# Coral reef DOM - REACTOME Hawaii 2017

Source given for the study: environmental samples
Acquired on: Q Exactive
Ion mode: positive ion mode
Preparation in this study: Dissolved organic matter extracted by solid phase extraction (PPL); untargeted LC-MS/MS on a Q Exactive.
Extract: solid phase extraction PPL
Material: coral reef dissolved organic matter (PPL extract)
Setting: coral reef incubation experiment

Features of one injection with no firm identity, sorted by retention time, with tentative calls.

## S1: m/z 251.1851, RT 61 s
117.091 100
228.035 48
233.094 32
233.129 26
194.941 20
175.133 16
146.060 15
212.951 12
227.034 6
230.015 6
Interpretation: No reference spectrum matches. No confident formula. Fragments with one fitting formula: 117.091 C6H13O2+.

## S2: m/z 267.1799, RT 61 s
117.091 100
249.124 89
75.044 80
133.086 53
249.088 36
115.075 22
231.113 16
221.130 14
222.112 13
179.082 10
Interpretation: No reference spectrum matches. No confident formula. Fragments with one fitting formula: 133.086 C6H13O3+, 117.091 C6H13O2+, 75.044 C3H7O2+. Possible markers: 133.086 (polyethylene glycol unit).

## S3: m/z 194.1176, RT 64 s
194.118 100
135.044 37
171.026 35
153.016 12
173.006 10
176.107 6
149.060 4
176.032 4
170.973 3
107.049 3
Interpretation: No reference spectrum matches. No confident formula. Fragments with one fitting formula: 107.049 C7H7O+.

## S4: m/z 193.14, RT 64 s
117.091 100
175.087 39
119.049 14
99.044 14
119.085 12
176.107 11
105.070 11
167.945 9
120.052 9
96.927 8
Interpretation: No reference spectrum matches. No confident formula.

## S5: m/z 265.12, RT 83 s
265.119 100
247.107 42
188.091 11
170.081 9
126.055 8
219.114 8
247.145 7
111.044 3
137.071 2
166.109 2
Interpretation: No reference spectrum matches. No confident formula. Fragments with one fitting formula: 170.081 C8H12NO3+, 137.071 C7H9N2O+, 126.055 C6H8NO2+, 111.044 C6H7O2+.

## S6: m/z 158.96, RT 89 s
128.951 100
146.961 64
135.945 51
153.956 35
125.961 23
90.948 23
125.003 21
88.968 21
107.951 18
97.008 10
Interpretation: Likely inorganic or metal-containing ion. Confidence 0.80.

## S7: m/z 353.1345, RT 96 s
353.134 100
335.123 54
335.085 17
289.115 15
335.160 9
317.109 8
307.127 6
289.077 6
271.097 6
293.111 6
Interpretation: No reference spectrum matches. No confident formula.

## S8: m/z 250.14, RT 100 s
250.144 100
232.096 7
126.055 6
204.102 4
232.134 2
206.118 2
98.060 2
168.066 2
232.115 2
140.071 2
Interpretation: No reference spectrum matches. No confident formula. Fragments with one fitting formula: 140.071 C7H10NO2+, 126.055 C6H8NO2+, 98.060 C5H8NO+.

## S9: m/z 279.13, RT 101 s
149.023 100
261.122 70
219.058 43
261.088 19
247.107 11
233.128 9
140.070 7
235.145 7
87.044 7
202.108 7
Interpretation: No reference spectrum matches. No confident formula. Fragments with one fitting formula: 140.070 C7H10NO2+, 87.044 C4H7O2+.

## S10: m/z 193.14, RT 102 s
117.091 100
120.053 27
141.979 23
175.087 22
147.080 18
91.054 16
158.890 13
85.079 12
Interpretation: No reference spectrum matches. No confident formula. Fragments with one fitting formula: 117.091 C6H13O2+.

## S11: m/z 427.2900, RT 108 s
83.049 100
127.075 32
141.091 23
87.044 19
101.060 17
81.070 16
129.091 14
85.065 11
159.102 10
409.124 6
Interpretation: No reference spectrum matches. No confident formula. Fragments with one fitting formula: 159.102 C8H15O3+, 141.091 C8H13O2+, 129.091 C7H13O2+, 127.075 C7H11O2+, 101.060 C5H9O2+, 87.044 C4H7O2+, 85.065 C5H9O+, 83.049 C5H7O+, 81.070 C6H9+.

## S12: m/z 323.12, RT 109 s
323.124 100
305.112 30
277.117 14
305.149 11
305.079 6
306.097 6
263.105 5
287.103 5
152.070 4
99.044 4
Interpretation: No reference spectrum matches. No confident formula. Fragments with one fitting formula: 152.070 C8H10NO2+, 99.044 C5H7O2+.

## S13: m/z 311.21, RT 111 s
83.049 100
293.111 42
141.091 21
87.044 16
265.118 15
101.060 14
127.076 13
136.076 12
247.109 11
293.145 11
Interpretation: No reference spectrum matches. No confident formula. Fragments with one fitting formula: 136.076 C8H10NO+, 101.060 C5H9O2+, 87.044 C4H7O2+, 83.049 C5H7O+.

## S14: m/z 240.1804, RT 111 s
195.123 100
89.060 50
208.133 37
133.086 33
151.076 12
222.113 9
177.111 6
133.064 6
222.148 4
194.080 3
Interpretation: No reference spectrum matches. No confident formula.

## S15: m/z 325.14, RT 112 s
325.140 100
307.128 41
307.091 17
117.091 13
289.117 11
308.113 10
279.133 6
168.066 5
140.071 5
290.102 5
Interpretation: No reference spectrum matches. No confident formula. Fragments with one fitting formula: 168.066 C8H10NO3+, 140.071 C7H10NO2+, 117.091 C6H13O2+.

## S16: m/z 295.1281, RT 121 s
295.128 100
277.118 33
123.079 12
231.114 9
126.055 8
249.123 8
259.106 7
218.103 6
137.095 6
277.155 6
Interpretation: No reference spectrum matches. No confident formula.

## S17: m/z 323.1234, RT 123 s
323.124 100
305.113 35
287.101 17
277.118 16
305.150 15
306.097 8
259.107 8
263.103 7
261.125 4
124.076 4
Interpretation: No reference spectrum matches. No confident formula. Fragments with one fitting formula: 124.076 C7H10NO+.

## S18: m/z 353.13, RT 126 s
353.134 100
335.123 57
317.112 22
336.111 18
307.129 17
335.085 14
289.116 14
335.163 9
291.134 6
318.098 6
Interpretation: Reads as calcium adduct ion (CaC16H26N2O2Cl+). This scan alone may not settle the call. Confidence 0.66.

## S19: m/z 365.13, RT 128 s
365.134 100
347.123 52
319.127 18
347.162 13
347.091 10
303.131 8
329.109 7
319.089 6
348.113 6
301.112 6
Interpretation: Reads as calcium adduct ion (CaC12H27N3O5S+). Confidence 0.53.

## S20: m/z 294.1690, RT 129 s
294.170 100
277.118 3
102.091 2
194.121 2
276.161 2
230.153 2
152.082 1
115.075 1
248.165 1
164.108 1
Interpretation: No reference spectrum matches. No confident formula. Fragments with one fitting formula: 115.075 C6H11O2+, 102.091 C5H12NO+.

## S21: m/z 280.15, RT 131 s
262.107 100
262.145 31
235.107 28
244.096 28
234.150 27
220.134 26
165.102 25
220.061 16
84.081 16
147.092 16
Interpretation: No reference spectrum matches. No confident formula. Fragments with one fitting formula: 147.092 C9H11N2+, 84.081 C5H10N+. Possible markers: 84.081 (lysine or pipecolate immonium).

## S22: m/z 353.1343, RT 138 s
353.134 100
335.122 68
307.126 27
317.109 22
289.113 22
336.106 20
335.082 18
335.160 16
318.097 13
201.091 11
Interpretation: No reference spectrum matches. No confident formula.

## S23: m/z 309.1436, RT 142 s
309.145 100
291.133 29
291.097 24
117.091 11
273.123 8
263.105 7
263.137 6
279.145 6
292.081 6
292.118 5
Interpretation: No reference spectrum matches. No confident formula. Fragments with one fitting formula: 117.091 C6H13O2+.

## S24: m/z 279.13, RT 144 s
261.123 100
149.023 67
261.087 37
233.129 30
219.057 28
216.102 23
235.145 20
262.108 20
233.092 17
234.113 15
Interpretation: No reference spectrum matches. No confident formula.

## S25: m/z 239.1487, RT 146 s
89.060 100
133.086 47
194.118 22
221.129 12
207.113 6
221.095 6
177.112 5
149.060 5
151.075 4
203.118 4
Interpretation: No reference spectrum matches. No confident formula. Fragments with one fitting formula: 133.086 C6H13O3+, 89.060 C4H9O2+. Possible markers: 133.086 (polyethylene glycol unit), 89.060 (polyethylene glycol unit).

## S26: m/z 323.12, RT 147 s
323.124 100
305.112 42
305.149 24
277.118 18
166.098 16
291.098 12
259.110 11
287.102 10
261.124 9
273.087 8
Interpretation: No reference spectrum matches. No confident formula.

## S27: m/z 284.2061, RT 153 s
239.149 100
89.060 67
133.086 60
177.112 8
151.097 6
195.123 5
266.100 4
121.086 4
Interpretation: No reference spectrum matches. No confident formula. Fragments with one fitting formula: 151.097 C6H15O4+.

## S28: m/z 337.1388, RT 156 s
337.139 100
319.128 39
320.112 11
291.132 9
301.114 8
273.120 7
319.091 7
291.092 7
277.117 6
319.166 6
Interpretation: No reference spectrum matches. No confident formula.

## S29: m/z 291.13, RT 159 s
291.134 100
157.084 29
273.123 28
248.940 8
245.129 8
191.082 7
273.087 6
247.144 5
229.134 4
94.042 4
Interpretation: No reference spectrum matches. No confident formula.

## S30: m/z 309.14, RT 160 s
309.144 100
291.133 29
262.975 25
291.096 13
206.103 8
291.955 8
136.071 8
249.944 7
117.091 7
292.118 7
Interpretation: Likely metal adduct ion. Confidence 0.54.
